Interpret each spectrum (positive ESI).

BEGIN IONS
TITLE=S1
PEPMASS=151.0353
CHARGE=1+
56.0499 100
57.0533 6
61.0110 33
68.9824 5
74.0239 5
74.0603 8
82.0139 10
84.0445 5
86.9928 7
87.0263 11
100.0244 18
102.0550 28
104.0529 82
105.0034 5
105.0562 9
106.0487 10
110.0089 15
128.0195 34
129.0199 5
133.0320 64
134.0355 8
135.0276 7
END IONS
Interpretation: Likely magnesium adduct ion: MgC5H7N2O2+. This scan alone may not settle the call. tR 18 s.

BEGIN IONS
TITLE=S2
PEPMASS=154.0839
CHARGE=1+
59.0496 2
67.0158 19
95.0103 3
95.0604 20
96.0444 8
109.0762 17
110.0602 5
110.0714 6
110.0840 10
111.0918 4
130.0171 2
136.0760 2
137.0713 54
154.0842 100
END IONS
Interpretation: The ion is C6H13NNaO2+. Another ion of the same compound would help confirm this. tR 14 s.

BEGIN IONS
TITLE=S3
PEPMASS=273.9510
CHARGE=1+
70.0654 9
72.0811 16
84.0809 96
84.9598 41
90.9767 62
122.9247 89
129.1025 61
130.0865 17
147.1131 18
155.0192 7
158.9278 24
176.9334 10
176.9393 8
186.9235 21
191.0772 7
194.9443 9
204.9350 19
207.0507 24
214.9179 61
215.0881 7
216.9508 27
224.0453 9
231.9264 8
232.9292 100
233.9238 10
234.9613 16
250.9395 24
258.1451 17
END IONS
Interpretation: Reads as inorganic or metal-containing ion. This scan alone may not settle the call. tR 13 s.

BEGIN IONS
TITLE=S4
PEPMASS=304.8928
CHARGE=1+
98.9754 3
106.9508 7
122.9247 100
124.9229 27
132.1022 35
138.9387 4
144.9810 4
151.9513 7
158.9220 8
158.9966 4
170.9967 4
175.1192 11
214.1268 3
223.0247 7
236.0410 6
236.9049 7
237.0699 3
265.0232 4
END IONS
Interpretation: Reads as inorganic or metal-containing ion. This scan alone may not settle the call. tR 13 s.

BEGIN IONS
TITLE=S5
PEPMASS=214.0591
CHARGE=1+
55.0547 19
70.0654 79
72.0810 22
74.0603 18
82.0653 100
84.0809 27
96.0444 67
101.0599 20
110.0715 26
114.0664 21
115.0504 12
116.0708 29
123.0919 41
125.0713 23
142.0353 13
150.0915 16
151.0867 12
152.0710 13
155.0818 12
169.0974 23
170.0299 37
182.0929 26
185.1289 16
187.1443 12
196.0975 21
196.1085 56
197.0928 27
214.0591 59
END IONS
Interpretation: Tentative composition C6H13KN3O3+. This scan alone may not settle the call. tR 17 s.
Candidates for C6H13N3O3 [M+K]+, with the chance of each: Citrulline, NC(=O)NCCCC(N)C(=O)O (17%); not listed (83%)

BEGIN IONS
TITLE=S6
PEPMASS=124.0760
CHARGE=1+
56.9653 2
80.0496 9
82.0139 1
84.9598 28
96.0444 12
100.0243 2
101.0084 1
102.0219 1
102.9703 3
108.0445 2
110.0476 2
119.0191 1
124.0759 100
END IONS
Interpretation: Precursor loses C2H4 to 96.0444. Ion C7H10NO+, likely [M+H]+ of C7H9NO; structure open. tR 17 s.

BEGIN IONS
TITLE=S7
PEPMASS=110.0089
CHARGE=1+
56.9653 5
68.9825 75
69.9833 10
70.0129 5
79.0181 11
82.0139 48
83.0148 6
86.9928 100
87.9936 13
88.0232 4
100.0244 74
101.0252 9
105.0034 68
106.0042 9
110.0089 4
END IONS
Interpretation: Likely magnesium adduct ion: MgC3H4NO2+. tR 13 s.

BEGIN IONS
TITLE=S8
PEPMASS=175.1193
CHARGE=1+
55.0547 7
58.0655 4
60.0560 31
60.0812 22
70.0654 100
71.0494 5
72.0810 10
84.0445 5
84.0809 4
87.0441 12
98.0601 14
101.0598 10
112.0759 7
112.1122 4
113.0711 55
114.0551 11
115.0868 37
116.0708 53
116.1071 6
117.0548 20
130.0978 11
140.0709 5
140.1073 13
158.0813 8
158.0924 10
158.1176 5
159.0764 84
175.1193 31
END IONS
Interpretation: Precursor loses CH3NO to 130.0978. [M+H]+ of C6H14N4O2, probably Arginine, NC(N)=NCCCC(N)C(=O)O. tR 14 s.
Candidates for C6H14N4O2 [M+H]+, with the chance of each: Arginine, NC(N)=NCCCC(N)C(=O)O (88%); not listed (12%)

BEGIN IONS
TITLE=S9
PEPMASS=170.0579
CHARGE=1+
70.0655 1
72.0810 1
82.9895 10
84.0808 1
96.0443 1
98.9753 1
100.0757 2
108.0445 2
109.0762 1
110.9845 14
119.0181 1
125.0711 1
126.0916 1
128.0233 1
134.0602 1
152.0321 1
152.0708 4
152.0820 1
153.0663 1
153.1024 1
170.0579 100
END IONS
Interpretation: Precursor loses C3H9N to 110.9845. Ion C6H13KNO2+, likely [M+K]+ of C6H13NO2; structure open. Another ion of the same compound would help confirm this. tR 15 s.

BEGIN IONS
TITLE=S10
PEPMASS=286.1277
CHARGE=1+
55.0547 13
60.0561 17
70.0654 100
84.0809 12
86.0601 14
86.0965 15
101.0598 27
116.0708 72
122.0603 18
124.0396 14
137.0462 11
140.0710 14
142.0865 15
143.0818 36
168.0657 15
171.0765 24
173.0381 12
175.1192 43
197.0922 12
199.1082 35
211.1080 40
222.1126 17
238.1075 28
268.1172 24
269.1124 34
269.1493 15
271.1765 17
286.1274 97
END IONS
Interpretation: Precursor loses H2O to 268.1172, CH2O2 + H2O to 222.1126, C6H10O4 to 140.0710. By mass alone: 143.0818 C6H11N2O2+, 122.0603 C7H8NO+, 116.0708 C5H10NO2+, 101.0598 C5H9O2+, 70.0654 C4H8N+. Often a marker: 70.0654 (proline immonium); isomers are possible. No formula scored well. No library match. tR 21 s.

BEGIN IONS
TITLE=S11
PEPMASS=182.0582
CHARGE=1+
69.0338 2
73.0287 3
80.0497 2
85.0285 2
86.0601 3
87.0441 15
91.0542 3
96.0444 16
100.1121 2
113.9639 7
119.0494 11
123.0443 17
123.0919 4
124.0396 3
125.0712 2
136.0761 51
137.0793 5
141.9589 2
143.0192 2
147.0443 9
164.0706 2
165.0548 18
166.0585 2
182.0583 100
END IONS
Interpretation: By mass alone: 124.0396 C6H6NO2+, 123.0443 C7H7O2+, 91.0542 C7H7+, 87.0441 C4H7O2+, 73.0287 C3H5O2+. No formula scored well. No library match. tR 16 s.

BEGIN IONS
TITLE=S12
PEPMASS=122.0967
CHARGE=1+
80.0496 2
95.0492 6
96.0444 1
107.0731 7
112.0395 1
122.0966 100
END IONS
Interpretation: Precursor loses C3H6 to 80.0496. Ion C8H12N+, likely [M+H]+ of C8H11N; structure open. tR 21 s.
Candidates for C8H11N [M+H]+, with the chance of each: N,N-Dimethylaniline, CN(C)c1ccccc1 (39%); 2,4,6-Trimethylpyridine, Cc1cc(C)nc(C)c1 (10%); 4-ethenyl-5-methyl-1,2-dihydropyridine, C=CC1=CCNC=C1C (4%); not listed (47%)

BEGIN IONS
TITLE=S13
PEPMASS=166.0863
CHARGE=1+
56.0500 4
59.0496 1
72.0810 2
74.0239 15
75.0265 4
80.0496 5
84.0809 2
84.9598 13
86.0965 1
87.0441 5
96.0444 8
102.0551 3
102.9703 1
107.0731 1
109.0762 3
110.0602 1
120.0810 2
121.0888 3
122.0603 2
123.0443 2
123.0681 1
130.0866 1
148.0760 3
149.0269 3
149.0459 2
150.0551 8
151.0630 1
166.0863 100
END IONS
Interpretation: Precursor loses H2O to 148.0760, CH2O2 to 120.0810. Peaks explained: 150.0551 C8H8NO2+, 96.0444 C5H6NO+, 80.0496 C5H6N+, 74.0239 C2H4NO2+. Ion C9H12NO2+, likely [M+H]+ of C9H11NO2; structure open. tR 19 s.
Candidates for C9H11NO2 [M+H]+, with the chance of each: 4-(Dimethylamino)benzoic acid, CN(C)c1ccc(C(=O)O)cc1 (17%); not listed (83%)

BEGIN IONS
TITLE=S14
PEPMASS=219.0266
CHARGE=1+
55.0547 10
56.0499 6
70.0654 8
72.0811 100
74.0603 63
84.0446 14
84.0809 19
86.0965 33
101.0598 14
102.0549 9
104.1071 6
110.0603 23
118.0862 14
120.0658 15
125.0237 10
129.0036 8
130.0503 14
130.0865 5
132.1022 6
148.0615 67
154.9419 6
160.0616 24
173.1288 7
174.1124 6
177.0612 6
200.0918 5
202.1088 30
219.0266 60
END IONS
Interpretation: By mass alone: 130.0503 C5H8NO3+, 125.0237 C6H5O3+, 102.0549 C4H8NO2+, 84.0446 C4H6NO+, 74.0603 C3H8NO+. No formula scored well. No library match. tR 15 s.

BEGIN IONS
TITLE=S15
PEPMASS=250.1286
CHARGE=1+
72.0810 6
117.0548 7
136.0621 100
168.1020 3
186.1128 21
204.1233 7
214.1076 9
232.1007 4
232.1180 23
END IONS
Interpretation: Precursor loses H2O to 232.1180, CH2O2 + H2O to 186.1128. Fragments: 232.1180 C10H18NO5+, 186.1128 C9H16NO3+. Ion C10H20NO6+, likely [M+H]+ of C10H19NO6; structure open. Much of the strong signal is not assigned to this ion. tR 20 s.

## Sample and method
Species: Homo sapiens
Acquired on: Q Exactive
Study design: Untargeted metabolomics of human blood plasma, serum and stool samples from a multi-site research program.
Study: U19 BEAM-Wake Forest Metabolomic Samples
